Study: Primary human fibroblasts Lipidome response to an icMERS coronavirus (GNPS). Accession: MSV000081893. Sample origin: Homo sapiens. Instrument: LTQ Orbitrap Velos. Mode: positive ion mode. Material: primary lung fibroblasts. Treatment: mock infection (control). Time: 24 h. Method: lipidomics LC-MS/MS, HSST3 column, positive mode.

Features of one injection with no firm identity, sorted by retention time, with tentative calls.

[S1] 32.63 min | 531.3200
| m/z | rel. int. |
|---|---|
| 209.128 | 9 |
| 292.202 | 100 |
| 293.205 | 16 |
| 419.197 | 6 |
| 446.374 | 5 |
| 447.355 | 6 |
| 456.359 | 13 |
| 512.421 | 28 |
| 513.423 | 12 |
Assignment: Tentative composition C34H39N6+. A better scan would help confirm this.

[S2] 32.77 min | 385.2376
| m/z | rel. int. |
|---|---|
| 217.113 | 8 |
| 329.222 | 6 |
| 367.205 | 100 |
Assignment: Ion formula C24H33O4+; adduct and structure open. A better scan would help confirm this. Some main peaks are unassigned, so the spectrum may be mixed.

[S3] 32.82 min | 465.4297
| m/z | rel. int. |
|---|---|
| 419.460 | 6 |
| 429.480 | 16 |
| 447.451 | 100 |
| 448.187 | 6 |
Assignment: Ion formula C30H57O3+; adduct and structure open. A better scan would help confirm this. Some main peaks are unassigned, so the spectrum may be mixed.

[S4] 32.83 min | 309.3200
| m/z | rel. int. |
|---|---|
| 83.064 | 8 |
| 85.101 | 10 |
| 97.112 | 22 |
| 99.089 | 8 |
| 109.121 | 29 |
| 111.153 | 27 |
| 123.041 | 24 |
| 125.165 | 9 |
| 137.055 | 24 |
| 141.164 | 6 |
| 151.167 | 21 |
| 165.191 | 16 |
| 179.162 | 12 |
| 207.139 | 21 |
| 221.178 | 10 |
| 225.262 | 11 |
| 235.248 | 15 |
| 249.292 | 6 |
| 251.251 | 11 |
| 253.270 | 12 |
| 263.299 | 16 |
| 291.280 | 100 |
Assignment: By mass alone: 85.101 C6H13+. Formula: undetermined. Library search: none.

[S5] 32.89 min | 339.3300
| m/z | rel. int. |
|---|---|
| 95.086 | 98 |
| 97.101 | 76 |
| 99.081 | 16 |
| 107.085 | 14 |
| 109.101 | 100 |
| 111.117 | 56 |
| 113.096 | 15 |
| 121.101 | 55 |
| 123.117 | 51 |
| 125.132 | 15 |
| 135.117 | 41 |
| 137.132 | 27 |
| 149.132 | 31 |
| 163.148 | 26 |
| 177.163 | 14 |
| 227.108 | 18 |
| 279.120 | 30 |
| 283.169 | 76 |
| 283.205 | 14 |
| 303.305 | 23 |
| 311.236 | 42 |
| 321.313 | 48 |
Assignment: By mass alone: 137.132 C10H17+, 135.117 C10H15+, 125.132 C9H17+, 123.117 C9H15+, 121.101 C9H13+, 111.117 C8H15+, 109.101 C8H13+, 107.085 C8H11+, 97.101 C7H13+, 95.086 C7H11+. Formula: undetermined. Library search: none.

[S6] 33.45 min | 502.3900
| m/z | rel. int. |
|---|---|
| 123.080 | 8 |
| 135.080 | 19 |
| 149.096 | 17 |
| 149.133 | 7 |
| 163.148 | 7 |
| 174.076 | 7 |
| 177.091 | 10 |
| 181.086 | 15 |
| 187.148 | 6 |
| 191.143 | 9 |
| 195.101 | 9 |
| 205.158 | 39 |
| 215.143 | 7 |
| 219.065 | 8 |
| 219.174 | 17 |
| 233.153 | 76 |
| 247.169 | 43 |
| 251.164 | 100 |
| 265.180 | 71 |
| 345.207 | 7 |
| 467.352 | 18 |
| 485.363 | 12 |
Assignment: Losses from the precursor: NH3 to 485.363, H2O + NH3 to 467.352. Tentative formulas, best first: C31H52NO4+ (100% of fragment height); C28H56NO4S+ (100% of fragment height). Assuming C31H52NO4+: fragments: 485.363 C31H49O4+, 467.352 C31H47O3+, 345.207 C21H29O4+, 265.180 C16H25O3+, 251.164 C15H23O3+, 247.169 C16H23O2+, 233.153 C15H21O2+, 219.174 C15H23O+, 219.065 C12H11O4+, 215.143 C15H19O+, 205.158 C14H21O+, 195.101 C11H15O3+, 191.143 C13H19O+, 187.148 C14H19+, 181.086 C10H13O3+, 177.091 C11H13O2+, 174.076 C7H12NO4+, 163.148 C12H19+, 149.133 C11H17+, 149.096 C10H13O+, 135.080 C9H11O+, 123.080 C8H11O+. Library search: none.

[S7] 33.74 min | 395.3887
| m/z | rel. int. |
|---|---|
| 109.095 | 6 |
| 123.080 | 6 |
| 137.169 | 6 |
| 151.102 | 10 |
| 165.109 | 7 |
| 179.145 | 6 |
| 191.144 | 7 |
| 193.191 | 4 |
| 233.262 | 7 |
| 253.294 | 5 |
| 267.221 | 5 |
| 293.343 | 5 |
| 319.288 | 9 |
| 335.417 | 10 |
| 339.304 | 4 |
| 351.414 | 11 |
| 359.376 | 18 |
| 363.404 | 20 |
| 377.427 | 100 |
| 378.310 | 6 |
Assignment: Ion formula C26H51O2+; adduct and structure open. A better scan would help confirm this. Some main peaks are unassigned, so the spectrum may be mixed.

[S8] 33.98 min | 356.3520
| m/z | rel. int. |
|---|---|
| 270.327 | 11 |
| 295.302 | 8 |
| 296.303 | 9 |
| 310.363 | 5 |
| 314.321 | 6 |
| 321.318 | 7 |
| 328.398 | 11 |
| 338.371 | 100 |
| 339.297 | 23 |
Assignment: Tentative composition C22H46NO2+. Some main peaks are unassigned, so the spectrum may be mixed.

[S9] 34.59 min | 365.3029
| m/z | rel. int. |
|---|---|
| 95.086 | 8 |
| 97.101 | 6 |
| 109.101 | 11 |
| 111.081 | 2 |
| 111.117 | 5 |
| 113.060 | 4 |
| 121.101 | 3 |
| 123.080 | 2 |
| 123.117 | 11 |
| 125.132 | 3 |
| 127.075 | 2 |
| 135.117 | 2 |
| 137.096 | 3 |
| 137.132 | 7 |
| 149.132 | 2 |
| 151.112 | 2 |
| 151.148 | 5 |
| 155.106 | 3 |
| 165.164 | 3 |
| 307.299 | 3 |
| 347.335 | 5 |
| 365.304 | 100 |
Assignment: Tentative composition C23H41O3+. A better scan would help confirm this.
Annotated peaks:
  365.304: C23H41O3+ (precursor)
  307.299: C21H39O+ (C2H2O2 lost)
  165.164: C12H21+
  155.106: C9H15O2+
  151.148: C11H19+
  151.112: C10H15O+
  149.132: C11H17+
  137.132: C10H17+
  137.096: C9H13O+
  135.117: C10H15+
  127.075: C7H11O2+
  125.132: C9H17+
  123.117: C9H15+
  123.080: C8H11O+
  121.101: C9H13+
  113.060: C6H9O2+
  111.117: C8H15+
  111.081: C7H11O+
  109.101: C8H13+
  97.101: C7H13+
  95.086: C7H11+

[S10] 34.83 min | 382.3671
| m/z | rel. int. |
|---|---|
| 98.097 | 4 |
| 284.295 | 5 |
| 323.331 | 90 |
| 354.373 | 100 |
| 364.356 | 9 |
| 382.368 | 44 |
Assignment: C24H48NO2+; most likely C24H47NO2 as [M+H]+. No structure assigned.
Annotated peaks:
  382.368: C24H48NO2+ (precursor)
  364.356: C24H46NO+ (H2O lost)
  354.373: C23H48NO+ (CO lost)
  323.331: C22H43O+ (C2H5NO lost)
  284.295: C18H38NO+ (C6H10O lost)
  98.097: C6H12N+

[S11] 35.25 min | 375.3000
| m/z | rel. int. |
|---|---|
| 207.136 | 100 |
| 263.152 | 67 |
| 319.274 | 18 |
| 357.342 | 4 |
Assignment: Tentative composition C23H39N2O2+.
Annotated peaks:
  319.274: C20H35N2O+ (C3H4O lost)
  207.136: C13H19O2+

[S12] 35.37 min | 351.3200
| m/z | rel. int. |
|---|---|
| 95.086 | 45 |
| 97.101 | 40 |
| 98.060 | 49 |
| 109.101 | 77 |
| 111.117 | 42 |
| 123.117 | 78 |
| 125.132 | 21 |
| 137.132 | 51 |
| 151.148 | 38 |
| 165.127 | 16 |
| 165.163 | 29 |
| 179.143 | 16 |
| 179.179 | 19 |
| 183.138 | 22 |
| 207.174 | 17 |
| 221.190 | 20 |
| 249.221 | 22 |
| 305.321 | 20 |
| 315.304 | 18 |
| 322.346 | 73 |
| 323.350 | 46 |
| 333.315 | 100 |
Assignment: By mass alone: 151.148 C11H19+, 137.132 C10H17+, 125.132 C9H17+, 123.117 C9H15+, 111.117 C8H15+, 109.101 C8H13+, 97.101 C7H13+, 95.086 C7H11+. Formula: undetermined. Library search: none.

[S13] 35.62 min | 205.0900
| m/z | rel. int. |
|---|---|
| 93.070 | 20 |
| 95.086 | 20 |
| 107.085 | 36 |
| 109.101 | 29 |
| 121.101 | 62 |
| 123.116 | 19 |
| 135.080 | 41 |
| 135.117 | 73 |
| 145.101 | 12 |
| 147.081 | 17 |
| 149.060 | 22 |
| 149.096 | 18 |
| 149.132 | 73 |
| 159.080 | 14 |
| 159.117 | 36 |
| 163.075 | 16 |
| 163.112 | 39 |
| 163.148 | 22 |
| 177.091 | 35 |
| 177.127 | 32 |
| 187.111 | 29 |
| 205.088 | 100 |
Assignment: By mass alone: 109.101 C8H13+, 95.086 C7H11+. Formula: undetermined. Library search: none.

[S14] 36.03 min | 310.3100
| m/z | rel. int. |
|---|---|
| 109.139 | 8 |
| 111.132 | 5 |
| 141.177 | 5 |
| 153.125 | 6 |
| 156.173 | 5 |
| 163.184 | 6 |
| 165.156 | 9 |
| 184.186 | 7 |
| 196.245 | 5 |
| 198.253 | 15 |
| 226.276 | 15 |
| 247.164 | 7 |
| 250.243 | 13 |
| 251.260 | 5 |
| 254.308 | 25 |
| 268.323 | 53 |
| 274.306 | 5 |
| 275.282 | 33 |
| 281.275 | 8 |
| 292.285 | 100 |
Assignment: Tentative composition C20H40NO+. A better scan would help confirm this.

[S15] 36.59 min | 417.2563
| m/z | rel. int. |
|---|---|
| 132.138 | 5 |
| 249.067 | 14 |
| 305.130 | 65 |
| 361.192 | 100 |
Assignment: Losses from the precursor: C4H8 to 361.192. By mass alone: 132.138 C7H18NO+. Tentative formulas, best first: C24H37N2O2S+ (91% of fragment height). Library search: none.

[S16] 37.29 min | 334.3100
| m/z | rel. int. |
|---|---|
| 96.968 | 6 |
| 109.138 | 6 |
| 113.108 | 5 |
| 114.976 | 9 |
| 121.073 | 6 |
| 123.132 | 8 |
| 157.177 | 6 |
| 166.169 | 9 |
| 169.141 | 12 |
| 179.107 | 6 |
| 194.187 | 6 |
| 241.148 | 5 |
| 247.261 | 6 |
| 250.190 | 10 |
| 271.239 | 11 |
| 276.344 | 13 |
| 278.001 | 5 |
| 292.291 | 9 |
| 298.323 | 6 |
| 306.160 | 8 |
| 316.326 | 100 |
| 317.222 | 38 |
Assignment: Tentative composition C22H40NO+. A better scan would help confirm this.

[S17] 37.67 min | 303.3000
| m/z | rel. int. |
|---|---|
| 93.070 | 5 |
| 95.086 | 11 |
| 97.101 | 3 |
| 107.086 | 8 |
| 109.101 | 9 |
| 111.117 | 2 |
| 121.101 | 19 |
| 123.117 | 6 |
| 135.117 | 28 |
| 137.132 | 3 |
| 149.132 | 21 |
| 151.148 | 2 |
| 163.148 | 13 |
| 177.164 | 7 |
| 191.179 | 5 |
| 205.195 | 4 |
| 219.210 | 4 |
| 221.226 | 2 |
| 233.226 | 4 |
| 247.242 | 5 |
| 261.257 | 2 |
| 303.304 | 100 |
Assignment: By mass alone: 111.117 C8H15+, 97.101 C7H13+, 95.086 C7H11+, 93.070 C7H9+. Formula: undetermined. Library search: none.

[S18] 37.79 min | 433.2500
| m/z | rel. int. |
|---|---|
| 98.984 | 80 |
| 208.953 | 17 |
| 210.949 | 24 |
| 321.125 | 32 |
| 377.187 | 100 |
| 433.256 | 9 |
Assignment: C25H38O4P+; most likely C25H37O4P as [M+H]+. No structure assigned.
Annotated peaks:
  377.187: C21H30O4P+ (C4H8 lost)
  321.125: C17H22O4P+
  98.984: H4O4P+

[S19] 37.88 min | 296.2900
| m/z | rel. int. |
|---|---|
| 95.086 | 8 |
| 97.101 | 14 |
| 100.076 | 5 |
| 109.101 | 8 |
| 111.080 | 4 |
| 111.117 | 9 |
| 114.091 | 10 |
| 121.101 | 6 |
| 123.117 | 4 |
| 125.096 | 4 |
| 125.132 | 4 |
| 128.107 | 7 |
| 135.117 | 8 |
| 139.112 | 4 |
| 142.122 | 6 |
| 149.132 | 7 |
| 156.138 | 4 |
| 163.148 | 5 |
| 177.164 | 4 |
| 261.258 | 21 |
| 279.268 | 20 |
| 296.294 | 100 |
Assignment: By mass alone: 95.086 C7H11+. Formula: undetermined. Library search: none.

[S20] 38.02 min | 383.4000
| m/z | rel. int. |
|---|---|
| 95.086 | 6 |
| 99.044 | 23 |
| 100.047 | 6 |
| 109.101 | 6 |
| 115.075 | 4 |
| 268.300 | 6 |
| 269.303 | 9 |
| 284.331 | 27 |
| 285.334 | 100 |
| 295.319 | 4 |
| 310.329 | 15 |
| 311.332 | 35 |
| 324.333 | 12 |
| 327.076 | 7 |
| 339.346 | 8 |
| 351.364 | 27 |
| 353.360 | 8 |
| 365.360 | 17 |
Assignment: By mass alone: 109.101 C8H13+, 95.086 C7H11+. Formula: undetermined. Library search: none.

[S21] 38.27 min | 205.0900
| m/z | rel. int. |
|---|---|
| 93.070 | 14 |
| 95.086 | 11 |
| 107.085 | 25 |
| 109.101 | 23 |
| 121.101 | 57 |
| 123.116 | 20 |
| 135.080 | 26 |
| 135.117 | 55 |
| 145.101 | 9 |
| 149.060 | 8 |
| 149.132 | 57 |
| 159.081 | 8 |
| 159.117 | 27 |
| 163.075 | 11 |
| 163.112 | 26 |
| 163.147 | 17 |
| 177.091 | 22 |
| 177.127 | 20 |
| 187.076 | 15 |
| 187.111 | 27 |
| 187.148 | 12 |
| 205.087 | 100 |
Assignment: By mass alone: 109.101 C8H13+, 95.086 C7H11+. Formula: undetermined. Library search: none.

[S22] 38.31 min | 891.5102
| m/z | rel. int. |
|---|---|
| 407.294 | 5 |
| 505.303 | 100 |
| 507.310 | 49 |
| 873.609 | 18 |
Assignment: C50H77NaO10P+; most likely C50H77O10P as [M+Na]+. No structure assigned. Likely class: Glycerophospholipids. A better scan would help confirm this.
